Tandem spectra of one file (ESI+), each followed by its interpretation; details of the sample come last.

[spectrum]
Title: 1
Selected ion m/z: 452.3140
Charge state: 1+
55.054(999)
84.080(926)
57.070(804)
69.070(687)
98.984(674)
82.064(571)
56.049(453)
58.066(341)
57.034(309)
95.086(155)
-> Ion formula probably C22H47NO6P+. tR 3.9 min.
Fragment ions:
- 98.984 H4O4P+
- 84.080 C5H10N+
- 82.064 C5H8N+
- 69.070 C5H9+
- 57.070 C4H9+
- 57.034 C3H5O+
- 56.049 C3H6N+
- 55.054 C4H7+

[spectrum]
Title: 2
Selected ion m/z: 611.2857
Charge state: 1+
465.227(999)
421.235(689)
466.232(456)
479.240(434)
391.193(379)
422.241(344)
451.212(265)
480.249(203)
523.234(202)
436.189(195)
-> Likely formula C35H38N4O6 ([M+H]+, ion C35H39N4O6+). Likely class: Tetrapyrroles and derivatives. A better scan would help confirm this. tR 3.2 min.
Fragment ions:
- 523.234 C31H31N4O4+
- 479.240 C29H35O6+
- 465.227 C29H29N4O2+
- 436.189 C29H26NO3+
- 391.193 C28H25NO+•

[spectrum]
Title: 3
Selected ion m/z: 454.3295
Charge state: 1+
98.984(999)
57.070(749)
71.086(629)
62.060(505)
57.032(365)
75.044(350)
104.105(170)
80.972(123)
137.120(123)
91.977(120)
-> Ion formula probably C22H49NO6P+. Likely class: Glycerophospholipids. tR 3.5 min.
Fragment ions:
- 98.984 H4O4P+
- 75.044 C3H7O2+
- 71.086 C5H11+
- 62.060 C2H8NO+
- 57.070 C4H9+
- 57.032 C3H5O+

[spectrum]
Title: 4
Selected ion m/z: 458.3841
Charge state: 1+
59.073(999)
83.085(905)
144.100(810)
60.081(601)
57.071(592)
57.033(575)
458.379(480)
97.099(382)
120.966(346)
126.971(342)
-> A weak lead: CAR 19:0;O, C26H51NO5, [M+H]+. A better scan would help confirm this. tR 2.8 min.
Fragment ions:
- 458.379 C26H52NO5+ precursor
- 83.085 C6H11+
- 60.081 C3H10N+
- 57.071 C4H9+
- 57.033 C3H5O+

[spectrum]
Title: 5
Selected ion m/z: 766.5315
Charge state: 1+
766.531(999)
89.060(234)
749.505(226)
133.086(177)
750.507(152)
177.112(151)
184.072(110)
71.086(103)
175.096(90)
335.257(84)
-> Neutral losses: NH3 to 749.505. Small ions: 133.086 C6H13O3+, 89.060 C4H9O2+, 71.086 C5H11+. Often a marker: 133.086 (polyethylene glycol unit), 89.060 (polyethylene glycol unit); isomers are possible. Formula: undetermined. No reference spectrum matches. tR 4.1 min.

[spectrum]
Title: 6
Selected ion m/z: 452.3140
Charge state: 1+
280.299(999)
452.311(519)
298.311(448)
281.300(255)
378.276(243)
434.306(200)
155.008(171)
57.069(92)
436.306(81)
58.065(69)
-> A weak lead: LPE O-17:1, C22H46NO6P, [M+H]+. tR 4.0 min.
Fragment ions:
- 452.311 C22H47NO6P+ precursor
- 378.276 C19H41NO4P+
- 298.311 C19H40NO+
- 280.299 C19H38N+
- 58.065 C3H8N+
- 57.069 C4H9+

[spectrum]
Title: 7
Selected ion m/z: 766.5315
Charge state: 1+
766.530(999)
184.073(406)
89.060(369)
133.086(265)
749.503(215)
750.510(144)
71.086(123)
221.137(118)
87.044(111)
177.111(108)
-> Neutral losses: NH3 to 749.503. Small ions: 89.060 C4H9O2+, 87.044 C4H7O2+, 71.086 C5H11+. Often a marker: 89.060 (polyethylene glycol unit); isomers are possible. Formula: undetermined. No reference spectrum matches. tR 4.0 min.

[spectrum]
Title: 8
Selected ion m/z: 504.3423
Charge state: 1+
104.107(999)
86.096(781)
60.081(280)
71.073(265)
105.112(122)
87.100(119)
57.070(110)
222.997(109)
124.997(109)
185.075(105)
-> Probably LPC O-16:0, C24H52NO6P, as [M+Na]+. tR 2.9 min.
Fragment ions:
- 104.107 C5H14NO+
- 86.096 C5H12N+
- 60.081 C3H10N+
- 57.070 C4H9+

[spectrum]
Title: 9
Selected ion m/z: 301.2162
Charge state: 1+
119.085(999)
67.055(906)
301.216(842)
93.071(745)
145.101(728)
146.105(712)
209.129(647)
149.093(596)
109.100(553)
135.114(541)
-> Ion formula C20H29O2+; adduct and structure open. tR 2.8 min.

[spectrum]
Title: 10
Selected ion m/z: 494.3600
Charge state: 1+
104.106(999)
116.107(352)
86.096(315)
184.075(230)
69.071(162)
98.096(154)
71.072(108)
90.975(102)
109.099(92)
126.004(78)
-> Probably LPC O-17:1, C25H52NO6P, as [M+H]+. tR 2.9 min.
Fragment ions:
- 116.107 C6H14NO+
- 104.106 C5H14NO+
- 98.096 C6H12N+
- 86.096 C5H12N+

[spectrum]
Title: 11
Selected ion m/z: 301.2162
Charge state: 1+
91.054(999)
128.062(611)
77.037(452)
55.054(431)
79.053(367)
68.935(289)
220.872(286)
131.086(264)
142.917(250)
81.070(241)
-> Likely formula C20H28O2 ([M+H]+, ion C20H29O2+). Much of the strong signal is not assigned to this ion. tR 2.8 min.

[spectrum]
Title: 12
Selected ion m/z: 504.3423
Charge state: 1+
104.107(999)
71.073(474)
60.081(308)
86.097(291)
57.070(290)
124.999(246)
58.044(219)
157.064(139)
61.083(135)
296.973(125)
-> A weak lead: LPC O-16:0, C24H52NO6P, [M+Na]+. tR 3.1 min.
Fragment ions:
- 157.064 C11H9O+
- 104.107 C5H14NO+
- 86.097 C5H12N+
- 60.081 C3H10N+
- 57.070 C4H9+

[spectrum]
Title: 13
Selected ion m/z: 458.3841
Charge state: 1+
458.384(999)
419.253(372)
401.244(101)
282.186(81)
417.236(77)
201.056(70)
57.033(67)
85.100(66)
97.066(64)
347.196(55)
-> Ion formula probably C26H52NO5+. A better scan would help confirm this. tR 2.8 min.

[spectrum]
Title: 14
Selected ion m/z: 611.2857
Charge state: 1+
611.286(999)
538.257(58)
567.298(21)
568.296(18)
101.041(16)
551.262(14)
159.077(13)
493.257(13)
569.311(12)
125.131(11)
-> Ion formula probably C35H39N4O6+. Likely class: Tetrapyrroles and derivatives. tR 3.2 min.
Structure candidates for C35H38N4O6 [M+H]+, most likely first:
- C=CC1=C(C)C(=O)NC1=Cc1[nH]c(C=c2[nH]c(=CC3=NC(=O)C(C)=C3C=C)c(C)c2CC(C)C(=O)O)c(CC(C)C(=O)O)c1C, p=20%
- CCC1c2cc3[nH]c4c(c3C)C(=O)C(C(=O)O)c4c3nc(cc4[nH]c(cc(n2)C1C)c(C(C)=O)c4C)C(C)C3CCC(=O)OC, p=7%
- C=C=c1c(C)c(O)[nH]c1=C=c1[nH]c(=Cc2[nH]c(C=c3[nH]c(O)c(C)c3=C=C)c(C)c2CC(C)C(=O)O)c(CC(C)C(=O)O)c1C, p=6%
- not listed, p=67%
Fragment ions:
- 611.286 C35H39N4O6+ precursor
- 567.298 C34H39N4O4+
- 551.262 C33H35N4O4+
- 538.257 C34H36NO5+

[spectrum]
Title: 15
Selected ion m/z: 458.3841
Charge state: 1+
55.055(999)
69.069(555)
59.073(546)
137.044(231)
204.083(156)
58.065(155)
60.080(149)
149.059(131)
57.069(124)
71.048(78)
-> A weak lead: CAR 19:0;O, C26H51NO5, [M+H]+. tR 2.8 min.
Fragment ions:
- 149.059 C9H9O2+
- 137.044 C4H9O5+
- 71.048 C4H7O+
- 69.069 C5H9+
- 60.080 C3H10N+
- 58.065 C3H8N+
- 55.055 C4H7+

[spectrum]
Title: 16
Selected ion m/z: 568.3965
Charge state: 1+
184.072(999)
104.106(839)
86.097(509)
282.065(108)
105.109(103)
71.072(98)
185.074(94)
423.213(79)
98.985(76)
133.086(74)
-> A weak lead: LPC 20:0;O, C28H58NO8P, [M+H]+. tR 2.9 min.
Fragment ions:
- 184.072 C5H15NO4P+
- 104.106 C5H14NO+
- 86.097 C5H12N+

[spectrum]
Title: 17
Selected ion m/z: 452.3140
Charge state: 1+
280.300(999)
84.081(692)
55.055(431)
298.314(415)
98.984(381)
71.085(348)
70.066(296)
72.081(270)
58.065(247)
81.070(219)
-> Ion formula probably C22H47NO6P+. tR 4.0 min.
Fragment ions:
- 280.300 C19H38N+
- 98.984 H4O4P+
- 84.081 C5H10N+
- 81.070 C6H9+
- 72.081 C4H10N+
- 71.085 C5H11+
- 70.066 C4H8N+
- 58.065 C3H8N+
- 55.055 C4H7+

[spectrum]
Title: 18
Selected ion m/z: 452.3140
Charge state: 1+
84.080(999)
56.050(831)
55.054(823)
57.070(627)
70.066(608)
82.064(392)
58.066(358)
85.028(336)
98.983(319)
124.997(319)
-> Lipid LPE O-17:1 (C22H46NO6P, [M+H]+); chains and positions are not fixed. A better scan would help confirm this. tR 3.9 min.
Fragment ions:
- 85.028 C4H5O2+
- 84.080 C5H10N+
- 58.066 C3H8N+
- 57.070 C4H9+
- 56.050 C3H6N+
- 55.054 C4H7+

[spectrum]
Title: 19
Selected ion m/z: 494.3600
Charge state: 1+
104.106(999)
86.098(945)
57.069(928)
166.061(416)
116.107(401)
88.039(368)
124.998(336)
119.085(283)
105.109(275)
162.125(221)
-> A weak lead: LPC O-17:1, C25H52NO6P, [M+H]+. tR 3.2 min.
Fragment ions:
- 119.085 C9H11+
- 116.107 C6H14NO+
- 104.106 C5H14NO+
- 88.039 C3H6NO2+
- 57.069 C4H9+

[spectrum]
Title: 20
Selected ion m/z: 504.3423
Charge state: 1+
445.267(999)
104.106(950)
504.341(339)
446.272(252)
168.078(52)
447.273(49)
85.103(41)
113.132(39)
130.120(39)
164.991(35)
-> A weak lead: LPC O-16:0, C24H52NO6P, [M+Na]+. tR 3.1 min.
Fragment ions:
- 504.341 C24H52NNaO6P+ precursor
- 445.267 C21H43NaO6P+
- 104.106 C5H14NO+

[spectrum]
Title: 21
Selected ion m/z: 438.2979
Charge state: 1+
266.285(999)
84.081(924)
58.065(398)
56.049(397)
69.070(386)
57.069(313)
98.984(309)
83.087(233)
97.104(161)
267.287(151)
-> A weak lead: LPE O-16:1, C21H44NO6P, [M+H]+. tR 3.1 min.
Fragment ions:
- 266.285 C18H36N+
- 98.984 H4O4P+
- 84.081 C5H10N+
- 69.070 C5H9+
- 58.065 C3H8N+
- 57.069 C4H9+
- 56.049 C3H6N+

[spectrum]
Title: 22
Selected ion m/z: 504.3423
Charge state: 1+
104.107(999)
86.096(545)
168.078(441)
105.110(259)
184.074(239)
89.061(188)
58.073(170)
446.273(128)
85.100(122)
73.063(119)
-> A weak lead: LPC O-16:0, C24H52NO6P, [M+Na]+. tR 3.1 min.
Fragment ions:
- 104.107 C5H14NO+
- 86.096 C5H12N+
- 85.100 C6H13+

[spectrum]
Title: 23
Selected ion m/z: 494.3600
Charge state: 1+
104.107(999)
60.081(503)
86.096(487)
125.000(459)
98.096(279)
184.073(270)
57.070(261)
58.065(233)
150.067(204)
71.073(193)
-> Probably LPC O-17:1, C25H52NO6P, as [M+H]+. tR 2.8 min.
Fragment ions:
- 184.073 C5H15NO4P+
- 125.000 C2H6O4P+
- 104.107 C5H14NO+
- 98.096 C6H12N+
- 86.096 C5H12N+
- 60.081 C3H10N+
- 58.065 C3H8N+
- 57.070 C4H9+

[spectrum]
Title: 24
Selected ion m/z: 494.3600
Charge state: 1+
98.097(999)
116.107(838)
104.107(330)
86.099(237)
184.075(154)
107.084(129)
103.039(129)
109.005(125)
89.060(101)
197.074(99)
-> Probably LPC O-17:1, C25H52NO6P, as [M+H]+. tR 3.1 min.
Fragment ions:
- 116.107 C6H14NO+
- 109.005 C2H6O3P+
- 104.107 C5H14NO+
- 103.039 C4H7O3+
- 98.097 C6H12N+

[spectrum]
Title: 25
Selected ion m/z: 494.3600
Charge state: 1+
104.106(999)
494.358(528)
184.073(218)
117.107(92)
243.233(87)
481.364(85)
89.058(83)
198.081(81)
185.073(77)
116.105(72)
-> Probably LPC O-17:1, C25H52NO6P, as [M+H]+. tR 2.9 min.
Fragment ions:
- 494.358 C25H53NO6P+ precursor
- 243.233 C15H31O2+
- 184.073 C5H15NO4P+
- 104.106 C5H14NO+

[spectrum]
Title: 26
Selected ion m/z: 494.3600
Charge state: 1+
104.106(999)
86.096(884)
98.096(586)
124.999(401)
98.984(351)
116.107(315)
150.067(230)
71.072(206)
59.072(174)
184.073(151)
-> Probably LPC O-17:1, C25H52NO6P, as [M+H]+. tR 2.9 min.
Fragment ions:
- 184.073 C5H15NO4P+
- 124.999 C2H6O4P+
- 116.107 C6H14NO+
- 104.106 C5H14NO+
- 98.984 H4O4P+
- 98.096 C6H12N+
- 86.096 C5H12N+

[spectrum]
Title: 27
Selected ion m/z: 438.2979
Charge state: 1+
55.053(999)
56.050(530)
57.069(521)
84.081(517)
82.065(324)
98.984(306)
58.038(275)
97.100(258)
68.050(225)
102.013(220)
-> Ion formula probably C21H45NO6P+. tR 3.1 min.
Fragment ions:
- 98.984 H4O4P+
- 97.100 C7H13+
- 84.081 C5H10N+
- 82.065 C5H8N+
- 68.050 C4H6N+
- 57.069 C4H9+
- 55.053 C4H7+

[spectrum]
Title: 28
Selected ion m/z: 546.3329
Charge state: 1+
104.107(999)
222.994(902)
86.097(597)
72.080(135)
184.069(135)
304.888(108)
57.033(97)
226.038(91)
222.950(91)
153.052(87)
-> Small ions: 104.107 C5H14NO+, 86.097 C5H12N+, 72.080 C4H10N+, 57.033 C3H5O+. Often a marker: 104.107 (choline), 86.097 (leucine or isoleucine immonium); isomers are possible. Formula: undetermined. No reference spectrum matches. tR 3.4 min.

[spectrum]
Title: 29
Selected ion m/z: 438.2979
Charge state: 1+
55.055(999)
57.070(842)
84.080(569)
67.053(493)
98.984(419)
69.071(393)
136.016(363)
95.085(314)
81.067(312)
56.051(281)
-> Ion formula C21H45NO6P+; adduct and structure open. A better scan would help confirm this. tR 3.1 min.
Fragment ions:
- 136.016 C3H7NO3P+
- 98.984 H4O4P+
- 95.085 C7H11+
- 84.080 C5H10N+
- 67.053 C5H7+
- 57.070 C4H9+

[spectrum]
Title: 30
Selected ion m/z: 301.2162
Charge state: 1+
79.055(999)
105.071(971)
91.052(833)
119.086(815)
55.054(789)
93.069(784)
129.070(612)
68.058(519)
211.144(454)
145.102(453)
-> Ion formula C20H29O2+; adduct and structure open. tR 2.8 min.

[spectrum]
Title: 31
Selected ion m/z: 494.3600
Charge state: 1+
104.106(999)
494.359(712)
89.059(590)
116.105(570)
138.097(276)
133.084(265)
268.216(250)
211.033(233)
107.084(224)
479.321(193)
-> Probably LPC O-17:1, C25H52NO6P, as [M+H]+. tR 3.2 min.
Fragment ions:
- 494.359 C25H53NO6P+ precursor
- 268.216 C20H28+•
- 107.084 C8H11+
- 104.106 C5H14NO+

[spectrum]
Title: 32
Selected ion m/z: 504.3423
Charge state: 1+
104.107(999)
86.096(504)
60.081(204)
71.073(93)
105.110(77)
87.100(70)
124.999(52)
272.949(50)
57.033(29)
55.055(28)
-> Probably LPC O-16:0, C24H52NO6P, as [M+Na]+. tR 3.0 min.
Fragment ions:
- 104.107 C5H14NO+
- 86.096 C5H12N+
- 60.081 C3H10N+

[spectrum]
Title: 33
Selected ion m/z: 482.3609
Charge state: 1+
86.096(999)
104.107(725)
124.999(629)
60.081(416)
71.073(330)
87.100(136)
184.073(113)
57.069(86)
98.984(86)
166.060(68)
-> Likely formula C24H52NO6P ([M+H]+, ion C24H53NO6P+). Likely class: Glycerophospholipids. tR 3.2 min.
Fragment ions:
- 184.073 C5H15NO4P+
- 124.999 C2H6O4P+
- 104.107 C5H14NO+
- 98.984 H4O4P+
- 86.096 C5H12N+
- 60.081 C3H10N+
- 57.069 C4H9+

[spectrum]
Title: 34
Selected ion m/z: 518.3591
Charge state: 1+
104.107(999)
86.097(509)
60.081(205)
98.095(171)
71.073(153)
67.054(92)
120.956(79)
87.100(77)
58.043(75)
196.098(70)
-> A weak lead: LPC O-19:3, C27H52NO6P, [M+H]+. tR 3.8 min.
Fragment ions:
- 104.107 C5H14NO+
- 98.095 C6H12N+
- 86.097 C5H12N+
- 67.054 C5H7+
- 60.081 C3H10N+

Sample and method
Sample origin: Tunicata
Acquired on: 6545 Q-TOF LC/MS
Preparation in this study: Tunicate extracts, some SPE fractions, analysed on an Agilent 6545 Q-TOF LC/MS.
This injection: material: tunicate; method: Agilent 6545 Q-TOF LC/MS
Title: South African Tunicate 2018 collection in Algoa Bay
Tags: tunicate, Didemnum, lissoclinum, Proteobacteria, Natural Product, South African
